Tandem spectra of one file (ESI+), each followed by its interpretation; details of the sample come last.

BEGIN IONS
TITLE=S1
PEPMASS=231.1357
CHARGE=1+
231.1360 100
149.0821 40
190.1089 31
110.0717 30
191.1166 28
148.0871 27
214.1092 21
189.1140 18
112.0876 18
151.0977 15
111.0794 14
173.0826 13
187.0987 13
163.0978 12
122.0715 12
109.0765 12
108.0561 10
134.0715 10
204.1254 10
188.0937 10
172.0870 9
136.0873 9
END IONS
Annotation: Mass differences fit NH3 to 214.1092, HCN to 204.1254. Low-mass fragments fit 173.0826 C8H13O4+, 163.0978 C7H15O4+, 151.0977 C6H15O4+, 149.0821 C6H13O4+, 110.0717 C5H8N3+, 108.0561 C5H6N3+. Possible markers: 110.0717 (histidine immonium). No confident formula. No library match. Observed at 10.1 min.

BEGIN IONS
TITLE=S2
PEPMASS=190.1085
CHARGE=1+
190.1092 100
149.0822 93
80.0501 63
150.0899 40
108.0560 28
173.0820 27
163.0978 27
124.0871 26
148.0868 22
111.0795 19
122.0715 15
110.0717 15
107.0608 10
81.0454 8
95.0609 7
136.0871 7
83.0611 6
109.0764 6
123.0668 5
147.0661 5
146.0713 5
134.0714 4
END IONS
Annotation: Mass differences fit NH3 to 173.0820, HCN to 163.0978. Tentative formulas, best first: C8H16NO4+ (43% of fragment height). If C8H16NO4+: assigned ions: 173.0820 C8H13O4+, 163.0978 C7H15O4+, 149.0822 C6H13O4+, 147.0661 C6H11O4+, 123.0668 C4H11O4+, 80.0501 C5H6N+. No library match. Observed at 10.2 min.

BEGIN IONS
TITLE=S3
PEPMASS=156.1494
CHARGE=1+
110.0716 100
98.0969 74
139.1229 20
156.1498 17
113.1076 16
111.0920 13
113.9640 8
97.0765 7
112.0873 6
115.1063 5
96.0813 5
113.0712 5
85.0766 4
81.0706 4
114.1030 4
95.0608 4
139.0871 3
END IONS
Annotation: C8H18N3+; most likely C8H17N3 as [M+H]+. No structure assigned. Observed at 10.1 min.

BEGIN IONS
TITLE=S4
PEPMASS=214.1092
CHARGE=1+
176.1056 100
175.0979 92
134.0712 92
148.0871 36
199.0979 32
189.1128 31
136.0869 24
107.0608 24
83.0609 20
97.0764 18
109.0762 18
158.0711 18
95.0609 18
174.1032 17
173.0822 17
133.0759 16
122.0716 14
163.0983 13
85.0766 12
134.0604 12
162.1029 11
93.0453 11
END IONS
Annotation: Low-mass fragments fit 173.0822 C8H13O4+, 97.0764 C5H9N2+, 95.0609 C5H7N2+, 93.0453 C5H5N2+, 85.0766 C4H9N2+, 83.0609 C4H7N2+. No confident formula. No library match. Observed at 10.2 min.

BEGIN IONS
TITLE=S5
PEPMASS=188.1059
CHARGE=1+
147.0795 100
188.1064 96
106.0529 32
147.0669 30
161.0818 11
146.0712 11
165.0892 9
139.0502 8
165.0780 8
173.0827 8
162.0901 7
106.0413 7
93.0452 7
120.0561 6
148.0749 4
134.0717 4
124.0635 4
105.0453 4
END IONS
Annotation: Low-mass fragments fit 173.0827 C8H13O4+. No confident formula. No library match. Observed at 10.3 min.

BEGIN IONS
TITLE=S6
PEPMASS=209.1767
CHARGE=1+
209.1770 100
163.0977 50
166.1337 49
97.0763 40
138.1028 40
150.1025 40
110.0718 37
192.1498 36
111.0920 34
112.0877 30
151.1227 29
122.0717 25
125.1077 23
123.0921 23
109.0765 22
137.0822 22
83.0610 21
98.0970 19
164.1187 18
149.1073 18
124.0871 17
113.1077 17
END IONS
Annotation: Mass differences fit NH3 to 192.1498, C2H7N to 164.1187, C3H9N to 150.1025. Low-mass fragments fit 137.0822 C5H13O4+, 112.0877 C5H10N3+, 110.0718 C5H8N3+, 109.0765 C6H9N2+, 98.0970 C6H12N+, 83.0610 C4H7N2+. Possible markers: 110.0718 (histidine immonium). No confident formula. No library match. Observed at 10.1 min.

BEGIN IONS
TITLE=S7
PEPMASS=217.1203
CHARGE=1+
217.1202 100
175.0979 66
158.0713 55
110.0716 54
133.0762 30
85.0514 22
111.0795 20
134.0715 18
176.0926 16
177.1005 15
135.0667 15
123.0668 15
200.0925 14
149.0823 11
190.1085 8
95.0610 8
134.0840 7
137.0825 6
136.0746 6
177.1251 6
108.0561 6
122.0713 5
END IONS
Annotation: Ion formula probably C10H13N6+. This scan alone may not settle the call. Observed at 10.2 min.

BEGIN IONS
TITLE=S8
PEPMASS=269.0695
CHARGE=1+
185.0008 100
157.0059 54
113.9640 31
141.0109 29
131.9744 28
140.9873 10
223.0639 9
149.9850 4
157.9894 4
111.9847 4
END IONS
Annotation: Reads as calcium adduct ion (CaC9H18O5Na+). Confidence 0.63. Observed at 10.1 min.

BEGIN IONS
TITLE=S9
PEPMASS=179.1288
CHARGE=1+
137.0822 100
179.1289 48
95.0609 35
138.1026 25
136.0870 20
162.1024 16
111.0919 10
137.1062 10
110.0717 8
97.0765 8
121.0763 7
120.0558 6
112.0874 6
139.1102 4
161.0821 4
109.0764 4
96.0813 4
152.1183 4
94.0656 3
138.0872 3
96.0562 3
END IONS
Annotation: Mass differences fit NH3 to 162.1024, C3H6 to 137.0822. Low-mass fragments fit 137.0822 C5H13O4+, 112.0874 C5H10N3+, 97.0765 C5H9N2+, 95.0609 C5H7N2+. No confident formula. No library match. Observed at 10.1 min.

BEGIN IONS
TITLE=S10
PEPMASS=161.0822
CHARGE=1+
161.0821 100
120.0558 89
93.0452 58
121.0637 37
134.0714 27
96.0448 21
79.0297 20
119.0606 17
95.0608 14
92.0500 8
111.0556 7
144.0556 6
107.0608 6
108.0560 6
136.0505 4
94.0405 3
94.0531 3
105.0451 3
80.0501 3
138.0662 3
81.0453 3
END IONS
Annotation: Low-mass fragments fit 96.0448 C5H6NO+, 95.0608 C5H7N2+, 93.0452 C5H5N2+, 92.0500 C6H6N+, 79.0297 C4H3N2+. No confident formula. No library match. Observed at 10.1 min.

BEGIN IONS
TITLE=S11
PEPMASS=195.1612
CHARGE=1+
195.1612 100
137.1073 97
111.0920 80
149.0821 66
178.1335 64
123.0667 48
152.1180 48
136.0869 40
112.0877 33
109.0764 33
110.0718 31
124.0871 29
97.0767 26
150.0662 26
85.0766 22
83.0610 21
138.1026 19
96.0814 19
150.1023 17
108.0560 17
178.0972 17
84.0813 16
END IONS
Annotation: Mass differences fit C2H7N to 150.1023. Low-mass fragments fit 123.0667 C4H11O4+, 112.0877 C5H10N3+, 110.0718 C5H8N3+, 97.0767 C5H9N2+, 96.0814 C6H10N+, 85.0766 C4H9N2+, 84.0813 C5H10N+, 83.0610 C4H7N2+. Possible markers: 110.0718 (histidine immonium), 84.0813 (lysine or pipecolate immonium). No confident formula. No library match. Observed at 10.2 min.

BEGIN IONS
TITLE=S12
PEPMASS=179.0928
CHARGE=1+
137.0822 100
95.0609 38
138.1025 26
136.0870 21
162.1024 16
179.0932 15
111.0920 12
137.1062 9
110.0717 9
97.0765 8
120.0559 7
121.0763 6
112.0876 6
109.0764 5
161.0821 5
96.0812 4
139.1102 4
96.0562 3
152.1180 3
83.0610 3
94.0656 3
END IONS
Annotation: Mass differences fit C2H2O to 137.0822. Low-mass fragments fit 137.0822 C5H13O4+, 112.0876 C5H10N3+, 97.0765 C5H9N2+, 95.0609 C5H7N2+. No confident formula. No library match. Observed at 10.0 min.

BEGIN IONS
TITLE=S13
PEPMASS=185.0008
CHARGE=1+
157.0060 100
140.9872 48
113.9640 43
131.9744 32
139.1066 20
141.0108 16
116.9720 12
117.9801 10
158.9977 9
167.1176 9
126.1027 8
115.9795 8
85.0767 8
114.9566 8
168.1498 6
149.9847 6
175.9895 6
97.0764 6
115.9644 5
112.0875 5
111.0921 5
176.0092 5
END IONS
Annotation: Reads as inorganic or metal-containing ion. Confidence 0.80. Observed at 10.1 min.

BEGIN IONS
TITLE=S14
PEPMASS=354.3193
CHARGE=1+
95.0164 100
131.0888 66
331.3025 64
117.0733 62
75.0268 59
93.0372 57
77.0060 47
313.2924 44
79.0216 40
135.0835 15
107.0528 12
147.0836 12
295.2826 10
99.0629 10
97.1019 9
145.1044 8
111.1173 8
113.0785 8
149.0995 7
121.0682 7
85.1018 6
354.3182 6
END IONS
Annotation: Low-mass fragments fit 97.1019 C7H13+, 85.1018 C6H13+. No confident formula. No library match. Observed at 10.2 min.

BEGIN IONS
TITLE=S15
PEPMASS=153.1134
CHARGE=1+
112.0872 100 C5H10N3+ (C2H3N lost)
153.1133 86 C7H13N4+ precursor
136.0869 27
111.0919 26 C6H11N2+ (CH2N2 lost)
110.0716 25 C5H8N3+ (C2H5N lost)
95.0608 19 C5H7N2+ (C2H6N2 lost)
111.0797 16
85.0766 12 C4H9N2+ (C3H4N2 lost)
109.0764 7 C6H9N2+ (CH4N2 lost)
126.1026 6
END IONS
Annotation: Ion formula probably C7H13N4+. Confidence 0.84. Observed at 10.2 min.

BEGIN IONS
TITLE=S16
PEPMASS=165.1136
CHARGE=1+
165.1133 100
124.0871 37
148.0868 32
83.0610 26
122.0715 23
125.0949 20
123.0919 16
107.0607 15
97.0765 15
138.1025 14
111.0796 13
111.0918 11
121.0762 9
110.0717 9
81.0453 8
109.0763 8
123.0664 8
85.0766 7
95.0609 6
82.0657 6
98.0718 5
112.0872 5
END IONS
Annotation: Possibly a dimer of the ion at 83.0610. Mass differences fit NH3 to 148.0868, HCN to 138.1025, C3H6 to 123.0664. Low-mass fragments fit 123.0664 C4H11O4+, 98.0718 C4H8N3+, 97.0765 C5H9N2+, 95.0609 C5H7N2+, 85.0766 C4H9N2+, 83.0610 C4H7N2+, 82.0657 C5H8N+, 81.0453 C4H5N2+. No confident formula. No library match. Observed at 10.3 min.

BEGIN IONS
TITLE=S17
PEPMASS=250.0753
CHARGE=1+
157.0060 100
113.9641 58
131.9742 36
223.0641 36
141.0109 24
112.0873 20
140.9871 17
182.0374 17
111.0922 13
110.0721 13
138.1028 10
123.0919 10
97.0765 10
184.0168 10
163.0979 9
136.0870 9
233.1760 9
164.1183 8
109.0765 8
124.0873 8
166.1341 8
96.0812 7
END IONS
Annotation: Reads as iron adduct ion (FeC9H19N2ONa+). Confidence 0.76. Observed at 10.2 min.

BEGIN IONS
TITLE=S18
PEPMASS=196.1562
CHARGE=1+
112.0873 100 C5H10N3+ (C4H8N2 lost)
138.1026 60
196.1567 53 C9H18N5+ precursor
179.1293 41
85.0767 36 C4H9N2+
114.1030 35 C5H12N3+ (C4H6N2 lost)
111.0920 31 C6H11N2+ (C3H7N3 lost)
113.1077 26 C6H13N2+ (C3H5N3 lost)
155.1292 24
137.1072 16
97.0765 16 C5H9N2+ (C4H9N3 lost)
153.1140 15 C7H13N4+ (C2H5N lost)
110.0716 13 C5H8N3+ (C4H10N2 lost)
109.0765 11 C6H9N2+ (C3H9N3 lost)
124.0874 10
136.0871 10
96.0812 9 C6H10N+
150.1027 8
137.0828 8 C6H9N4+ (C3H9N lost)
179.0935 7
125.1073 6
154.1337 6
END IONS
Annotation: Ion formula probably C9H18N5+. Confidence 0.73. Observed at 10.1 min.

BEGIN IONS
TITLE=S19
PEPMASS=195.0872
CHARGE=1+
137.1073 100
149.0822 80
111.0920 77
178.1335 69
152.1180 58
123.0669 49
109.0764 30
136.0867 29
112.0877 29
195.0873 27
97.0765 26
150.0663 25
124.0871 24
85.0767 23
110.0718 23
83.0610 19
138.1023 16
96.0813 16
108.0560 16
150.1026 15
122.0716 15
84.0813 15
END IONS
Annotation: Mass differences fit CH3NO to 150.0663, CH2O2 to 149.0822. Low-mass fragments fit 149.0822 C6H13O4+, 112.0877 C5H10N3+, 110.0718 C5H8N3+, 97.0765 C5H9N2+, 96.0813 C6H10N+, 85.0767 C4H9N2+, 84.0813 C5H10N+, 83.0610 C4H7N2+. Possible markers: 110.0718 (histidine immonium). No confident formula. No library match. Observed at 10.2 min.

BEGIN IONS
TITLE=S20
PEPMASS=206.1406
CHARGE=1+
206.1408 100 C10H16N5+ precursor
189.1133 38
148.0870 34
163.0976 28
112.0873 27 C5H10N3+ (C5H6N2 lost)
164.1183 27
123.0919 25 C7H11N2+ (C3H5N3 lost)
165.1133 24
97.0765 22 C5H9N2+
110.0717 22 C5H8N3+ (C5H8N2 lost)
122.0715 20
124.0872 17
111.0920 17 C6H11N2+ (C4H5N3 lost)
109.0764 16 C6H9N2+ (C4H7N3 lost)
164.0935 16 C7H10N5+ (C3H6 lost)
138.1027 15
95.0607 13 C5H7N2+
136.0869 13
163.1222 11
98.0717 11 C4H8N3+
121.0762 10 C7H9N2+ (C3H7N3 lost)
83.0611 10 C4H7N2+
END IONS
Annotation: Ion formula probably C10H16N5+. This scan alone may not settle the call. Confidence 0.65. Observed at 10.3 min.

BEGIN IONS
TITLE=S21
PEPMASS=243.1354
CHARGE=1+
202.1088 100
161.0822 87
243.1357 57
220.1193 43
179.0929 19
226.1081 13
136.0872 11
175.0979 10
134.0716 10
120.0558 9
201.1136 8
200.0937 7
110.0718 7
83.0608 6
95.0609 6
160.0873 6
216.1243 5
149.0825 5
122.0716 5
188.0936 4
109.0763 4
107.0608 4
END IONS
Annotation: Mass differences fit NH3 to 226.1081. Low-mass fragments fit 161.0822 C7H13O4+, 149.0825 C6H13O4+, 110.0718 C5H8N3+, 95.0609 C5H7N2+, 83.0608 C4H7N2+. No confident formula. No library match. Observed at 10.1 min.

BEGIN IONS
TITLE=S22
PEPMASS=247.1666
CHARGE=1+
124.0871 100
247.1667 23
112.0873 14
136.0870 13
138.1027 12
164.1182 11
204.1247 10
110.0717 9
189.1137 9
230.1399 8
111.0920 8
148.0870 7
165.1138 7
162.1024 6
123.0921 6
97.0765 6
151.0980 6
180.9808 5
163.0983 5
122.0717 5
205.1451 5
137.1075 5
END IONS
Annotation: Ion formula probably C11H23N2O4+. Observed at 10.2 min.

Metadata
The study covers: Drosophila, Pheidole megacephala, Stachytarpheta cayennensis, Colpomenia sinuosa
MS platform: Q Exactive
Method: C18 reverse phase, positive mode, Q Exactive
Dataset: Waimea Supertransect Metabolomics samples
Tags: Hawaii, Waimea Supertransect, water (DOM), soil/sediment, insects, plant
